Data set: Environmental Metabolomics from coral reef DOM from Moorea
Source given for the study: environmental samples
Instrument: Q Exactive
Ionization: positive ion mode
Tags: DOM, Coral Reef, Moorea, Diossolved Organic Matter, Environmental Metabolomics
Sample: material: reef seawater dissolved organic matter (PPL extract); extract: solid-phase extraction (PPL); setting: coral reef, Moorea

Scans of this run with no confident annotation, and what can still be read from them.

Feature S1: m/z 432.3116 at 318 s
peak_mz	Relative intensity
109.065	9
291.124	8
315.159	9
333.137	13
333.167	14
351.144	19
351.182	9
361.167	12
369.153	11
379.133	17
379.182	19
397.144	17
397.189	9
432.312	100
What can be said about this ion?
Best ion formula, uncertain: C26H42NO4+.

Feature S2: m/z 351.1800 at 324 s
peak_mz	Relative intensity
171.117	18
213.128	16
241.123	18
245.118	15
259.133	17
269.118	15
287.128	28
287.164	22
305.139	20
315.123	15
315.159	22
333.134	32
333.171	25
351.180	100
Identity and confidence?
Likely formula C19H26O6 ([M+H]+, ion C19H27O6+). Confidence 0.88.
Annotated peaks: 171.117 C13H15+; 213.128 C15H17O+; 241.123 C16H17O2+; 245.118 C15H17O3+; 259.133 C16H19O3+; 269.118 C17H17O3+; 287.128 C17H19O4+; 287.164 C18H23O3+; 305.139 C17H21O5+; 315.159 C19H23O4+; 351.180 C19H27O6+ (precursor)

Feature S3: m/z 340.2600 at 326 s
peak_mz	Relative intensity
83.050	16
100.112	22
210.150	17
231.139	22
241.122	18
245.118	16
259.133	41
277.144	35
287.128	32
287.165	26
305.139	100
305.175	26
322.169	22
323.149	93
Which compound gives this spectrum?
Low-mass fragments fit 100.112 C6H14N+, 83.050 C5H7O+.

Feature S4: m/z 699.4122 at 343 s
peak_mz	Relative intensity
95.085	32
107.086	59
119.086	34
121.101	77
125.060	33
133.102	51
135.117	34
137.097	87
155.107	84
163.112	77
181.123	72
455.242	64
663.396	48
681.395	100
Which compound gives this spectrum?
Best ion formula, uncertain: C40H59O10+. Confidence 0.89.
Annotated peaks: 95.085 C7H11+; 107.086 C8H11+; 119.086 C9H11+; 121.101 C9H13+; 125.060 C7H9O2+; 133.102 C10H13+; 135.117 C10H15+; 137.097 C9H13O+; 155.107 C9H15O2+; 163.112 C11H15O+; 181.123 C11H17O2+; 455.242 C27H35O6+

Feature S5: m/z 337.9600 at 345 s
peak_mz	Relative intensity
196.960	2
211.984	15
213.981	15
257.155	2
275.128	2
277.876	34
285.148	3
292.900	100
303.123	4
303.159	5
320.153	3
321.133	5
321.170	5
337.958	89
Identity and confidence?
Reads as inorganic or metal-containing ion. This scan alone may not settle the call. Confidence 0.76.

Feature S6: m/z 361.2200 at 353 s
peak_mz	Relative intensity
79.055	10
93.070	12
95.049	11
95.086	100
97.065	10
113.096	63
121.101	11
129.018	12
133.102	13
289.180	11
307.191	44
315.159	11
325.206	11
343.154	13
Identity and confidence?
Low-mass fragments fit 133.102 C10H13+, 129.018 C5H5O4+, 121.101 C9H13+, 113.096 C7H13O+, 97.065 C6H9O+, 95.086 C7H11+, 95.049 C6H7O+, 93.070 C7H9+, 79.055 C6H7+.

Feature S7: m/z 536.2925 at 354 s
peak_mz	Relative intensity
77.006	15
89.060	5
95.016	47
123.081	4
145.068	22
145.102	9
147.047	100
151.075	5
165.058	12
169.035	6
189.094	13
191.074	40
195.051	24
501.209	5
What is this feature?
Low-mass fragments fit 145.102 C11H13+, 89.060 C4H9O2+.

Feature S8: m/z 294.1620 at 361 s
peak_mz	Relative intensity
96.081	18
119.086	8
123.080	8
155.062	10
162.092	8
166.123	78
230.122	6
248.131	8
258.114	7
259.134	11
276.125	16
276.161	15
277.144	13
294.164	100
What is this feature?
Ranked ion formulas (unconfirmed): C17H25ClNO+ (score 0.09, explains 57%). Low-mass fragments fit 166.123 C10H16NO+, 123.080 C8H11O+, 119.086 C9H11+, 96.081 C6H10N+.

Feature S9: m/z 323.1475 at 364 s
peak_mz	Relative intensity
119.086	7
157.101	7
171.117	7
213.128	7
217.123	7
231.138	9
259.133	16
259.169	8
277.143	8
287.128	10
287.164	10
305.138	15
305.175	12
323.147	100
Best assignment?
Best ion formula, uncertain: C15H24NaO6+. Another ion of the same compound would help confirm this. Confidence 0.66.
Annotated peaks: 119.086 C9H11+; 157.101 C12H13+; 171.117 C13H15+; 217.123 C14H17O2+; 231.138 C15H19O2+; 323.147 C15H24NaO6+ (precursor)

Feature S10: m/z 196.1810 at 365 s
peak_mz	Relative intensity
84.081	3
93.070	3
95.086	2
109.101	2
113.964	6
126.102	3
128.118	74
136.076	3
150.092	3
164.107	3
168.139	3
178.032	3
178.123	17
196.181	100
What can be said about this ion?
Ranked ion formulas (unconfirmed): C11H22N3+ (score 0.20, explains 44%). Losses from the precursor: C5H8 to 128.118. Low-mass fragments fit 128.118 C6H14N3+.

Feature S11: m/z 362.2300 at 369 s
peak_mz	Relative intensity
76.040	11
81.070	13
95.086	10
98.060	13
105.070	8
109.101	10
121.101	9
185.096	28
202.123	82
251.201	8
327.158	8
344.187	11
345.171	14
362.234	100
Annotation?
Low-mass fragments fit 121.101 C9H13+, 109.101 C8H13+, 105.070 C8H9+, 98.060 C5H8NO+, 95.086 C7H11+, 81.070 C6H9+, 76.040 C2H6NO2+.

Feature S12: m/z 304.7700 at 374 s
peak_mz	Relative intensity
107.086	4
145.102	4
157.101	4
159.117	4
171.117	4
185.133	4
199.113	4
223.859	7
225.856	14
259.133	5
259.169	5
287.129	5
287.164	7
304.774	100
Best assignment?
Not annotated.

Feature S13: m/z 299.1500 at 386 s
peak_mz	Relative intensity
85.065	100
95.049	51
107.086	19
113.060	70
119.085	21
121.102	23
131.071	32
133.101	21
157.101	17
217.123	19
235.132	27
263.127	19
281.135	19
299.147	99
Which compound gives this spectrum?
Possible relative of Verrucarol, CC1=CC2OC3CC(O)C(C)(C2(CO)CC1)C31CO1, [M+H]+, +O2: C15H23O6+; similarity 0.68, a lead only. Ranked ion formulas (unconfirmed): C15H23O6+ (score 0.39, explains 82%). Losses from the precursor: C6H12O6 to 119.085. Low-mass fragments fit 133.101 C10H13+, 131.071 C6H11O3+, 121.102 C9H13+, 119.085 C9H11+, 113.060 C6H9O2+, 107.086 C8H11+, 95.049 C6H7O+, 85.065 C5H9O+.

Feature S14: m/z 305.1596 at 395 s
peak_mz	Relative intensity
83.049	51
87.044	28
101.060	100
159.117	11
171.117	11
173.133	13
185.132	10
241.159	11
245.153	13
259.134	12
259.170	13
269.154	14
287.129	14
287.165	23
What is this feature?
Likely formula C14H24O7 ([M+H]+, ion C14H25O7+). Confidence 0.80.
Annotated peaks: 83.049 C5H7O+; 87.044 C4H7O2+; 101.060 C5H9O2+; 159.117 C12H15+; 171.117 C13H15+; 173.133 C13H17+

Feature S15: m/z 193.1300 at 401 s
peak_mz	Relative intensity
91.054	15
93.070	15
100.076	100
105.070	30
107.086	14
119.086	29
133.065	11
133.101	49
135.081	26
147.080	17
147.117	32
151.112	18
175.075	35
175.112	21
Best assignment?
Low-mass fragments fit 100.076 C5H10NO+.

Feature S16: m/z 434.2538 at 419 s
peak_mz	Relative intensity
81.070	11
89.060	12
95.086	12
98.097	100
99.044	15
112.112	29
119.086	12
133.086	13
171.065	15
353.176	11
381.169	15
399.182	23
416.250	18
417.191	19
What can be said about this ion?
Ranked ion formulas (unconfirmed): C24H36NO6+ (score 0.39, explains 75%). Low-mass fragments fit 171.065 C8H11O4+, 133.086 C6H13O3+, 119.086 C9H11+, 112.112 C7H14N+, 99.044 C5H7O2+, 98.097 C6H12N+, 95.086 C7H11+, 89.060 C4H9O2+, 81.070 C6H9+.

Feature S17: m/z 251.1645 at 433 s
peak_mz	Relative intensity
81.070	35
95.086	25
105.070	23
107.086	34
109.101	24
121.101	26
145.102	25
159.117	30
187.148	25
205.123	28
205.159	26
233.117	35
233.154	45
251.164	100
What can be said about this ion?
Likely formula C15H22O3 ([M+H]+, ion C15H23O3+). This scan alone may not settle the call. Confidence 0.85.
Annotated peaks: 81.070 C6H9+; 95.086 C7H11+; 105.070 C8H9+; 107.086 C8H11+; 109.101 C8H13+; 121.101 C9H13+; 145.102 C11H13+; 159.117 C12H15+; 187.148 C14H19+; 205.123 C13H17O2+; 205.159 C14H21O+; 233.154 C15H21O2+; 251.164 C15H23O3+ (precursor)

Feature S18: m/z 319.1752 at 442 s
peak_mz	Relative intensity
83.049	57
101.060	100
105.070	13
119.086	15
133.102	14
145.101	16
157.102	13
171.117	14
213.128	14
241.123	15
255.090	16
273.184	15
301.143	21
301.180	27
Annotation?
Best ion formula, uncertain: C15H27O7+. Confidence 0.65.
Annotated peaks: 83.049 C5H7O+; 101.060 C5H9O2+; 105.070 C8H9+; 119.086 C9H11+; 133.102 C10H13+; 145.101 C11H13+; 157.102 C12H13+; 171.117 C13H15+

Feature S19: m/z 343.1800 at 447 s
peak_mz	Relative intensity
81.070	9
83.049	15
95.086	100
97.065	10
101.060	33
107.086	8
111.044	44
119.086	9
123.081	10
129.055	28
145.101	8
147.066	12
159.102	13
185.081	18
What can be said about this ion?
Low-mass fragments fit 159.102 C8H15O3+, 145.101 C11H13+, 129.055 C6H9O3+, 123.081 C8H11O+, 119.086 C9H11+, 111.044 C6H7O2+, 107.086 C8H11+, 101.060 C5H9O2+, 97.065 C6H9O+, 95.086 C7H11+, 83.049 C5H7O+, 81.070 C6H9+.

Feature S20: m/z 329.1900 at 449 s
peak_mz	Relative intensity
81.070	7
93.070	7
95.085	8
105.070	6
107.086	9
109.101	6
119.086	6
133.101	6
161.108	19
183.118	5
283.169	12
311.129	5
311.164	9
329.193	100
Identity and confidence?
Low-mass fragments fit 133.101 C10H13+, 119.086 C9H11+, 109.101 C8H13+, 107.086 C8H11+, 105.070 C8H9+, 95.085 C7H11+, 93.070 C7H9+, 81.070 C6H9+.

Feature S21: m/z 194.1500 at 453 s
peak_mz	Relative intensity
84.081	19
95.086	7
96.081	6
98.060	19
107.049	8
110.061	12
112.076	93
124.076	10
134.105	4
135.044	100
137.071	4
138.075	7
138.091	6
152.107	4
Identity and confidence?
Low-mass fragments fit 84.081 C5H10N+.

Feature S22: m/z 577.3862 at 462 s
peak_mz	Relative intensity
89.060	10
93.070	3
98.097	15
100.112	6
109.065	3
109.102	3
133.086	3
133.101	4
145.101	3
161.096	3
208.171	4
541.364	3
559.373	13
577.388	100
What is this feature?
Ranked ion formulas (unconfirmed): C32H53N2O7+ (score 0.85, explains 87%). If right, neutral C32H52N2O7, [M+H]+. If C32H53N2O7+: main product ions: 559.373 C32H51N2O6+, 541.364 C32H49N2O5+, 208.171 C13H22NO+, 161.096 C11H13O+, 145.101 C11H13+, 133.101 C10H13+, 109.102 C8H13+, 109.065 C7H9O+, 100.112 C6H14N+, 98.097 C6H12N+, 93.070 C7H9+. Losses from the precursor: 2 H2O to 541.364.

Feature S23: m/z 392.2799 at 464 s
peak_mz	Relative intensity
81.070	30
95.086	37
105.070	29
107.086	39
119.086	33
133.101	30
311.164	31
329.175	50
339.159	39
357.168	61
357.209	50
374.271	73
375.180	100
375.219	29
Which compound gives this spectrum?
Likely formula C23H34O4 ([M+NH4]+, ion C23H38NO4+).

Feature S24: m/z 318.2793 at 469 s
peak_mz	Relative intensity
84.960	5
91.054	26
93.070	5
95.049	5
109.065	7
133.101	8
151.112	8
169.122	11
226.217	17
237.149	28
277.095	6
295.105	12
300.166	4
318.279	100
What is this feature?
Best ion formula, uncertain: C21H36NO+. Confidence 0.63.
Annotated peaks: 91.054 C7H7+; 93.070 C7H9+; 95.049 C6H7O+; 109.065 C7H9O+; 133.101 C10H13+; 151.112 C10H15O+; 226.217 C14H28NO+; 318.279 C21H36NO+ (precursor)

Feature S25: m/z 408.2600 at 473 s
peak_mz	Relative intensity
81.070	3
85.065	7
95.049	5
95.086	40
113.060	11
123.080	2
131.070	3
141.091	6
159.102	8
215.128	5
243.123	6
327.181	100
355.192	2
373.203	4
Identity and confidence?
Ranked ion formulas (unconfirmed): C19H38NO8+ (score 0.75, explains 77%). If right, neutral C19H34O8, [M+NH4]+. If C19H38NO8+: peaks explained: 327.181 C17H27O6+, 215.128 C11H19O4+, 159.102 C8H15O3+, 141.091 C8H13O2+, 113.060 C6H9O2+, 95.086 C7H11+, 95.049 C6H7O+, 85.065 C5H9O+.

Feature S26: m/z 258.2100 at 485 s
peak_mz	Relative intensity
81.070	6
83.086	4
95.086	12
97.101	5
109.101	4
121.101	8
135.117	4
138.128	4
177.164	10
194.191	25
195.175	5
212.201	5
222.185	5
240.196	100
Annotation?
Unassigned.

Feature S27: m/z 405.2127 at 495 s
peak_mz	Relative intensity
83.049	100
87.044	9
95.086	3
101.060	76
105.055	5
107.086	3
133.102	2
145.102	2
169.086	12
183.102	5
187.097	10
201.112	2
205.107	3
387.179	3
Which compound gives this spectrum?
Likely formula C19H32O9 ([M+H]+, ion C19H33O9+). Confidence 0.89.
Annotated peaks: 83.049 C5H7O+; 87.044 C4H7O2+; 101.060 C5H9O2+; 105.055 C4H9O3+; 169.086 C9H13O3+; 183.102 C10H15O3+; 187.097 C9H15O4+

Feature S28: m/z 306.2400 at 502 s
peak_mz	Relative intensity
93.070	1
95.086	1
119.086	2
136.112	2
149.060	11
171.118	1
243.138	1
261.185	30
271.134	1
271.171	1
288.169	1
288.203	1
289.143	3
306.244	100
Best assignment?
Unknown.

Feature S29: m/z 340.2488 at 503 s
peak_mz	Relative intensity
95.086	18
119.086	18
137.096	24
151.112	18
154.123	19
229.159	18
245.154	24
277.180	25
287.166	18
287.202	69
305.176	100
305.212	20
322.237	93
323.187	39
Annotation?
The ion is C19H34NO4+. Confidence 1.00.
Annotated peaks: 95.086 C7H11+; 119.086 C9H11+; 137.096 C9H13O+; 151.112 C10H15O+; 154.123 C9H16NO+; 229.159 C16H21O+; 245.154 C16H21O2+; 277.180 C17H25O3+; 287.202 C19H27O2+; 305.212 C19H29O3+; 322.237 C19H32NO3+
